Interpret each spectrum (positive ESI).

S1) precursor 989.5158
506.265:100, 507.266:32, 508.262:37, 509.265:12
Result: Best ion formula, uncertain: C54H69N8O10+. Another ion of the same compound would help confirm this. It comes off at 6.4 min.

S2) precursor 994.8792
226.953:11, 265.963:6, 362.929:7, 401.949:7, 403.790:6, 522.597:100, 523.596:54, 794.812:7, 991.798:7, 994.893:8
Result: Best ion formula, uncertain: C64H116NO6+. Some main peaks are unassigned, so the spectrum may be mixed. It comes off at 10.1 min.

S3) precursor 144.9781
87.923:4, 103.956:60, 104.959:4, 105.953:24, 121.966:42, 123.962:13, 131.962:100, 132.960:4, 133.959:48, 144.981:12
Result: Reads as inorganic or metal-containing ion. It comes off at 10.5 min.

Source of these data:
Organism or sample type: Cyanobacteria
Instrument: maXis
Preparation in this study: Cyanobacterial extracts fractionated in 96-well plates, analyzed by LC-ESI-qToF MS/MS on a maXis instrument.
Run details: method: LC-ESI-qToF MS/MS, maXis
Title: Cyanobacteria
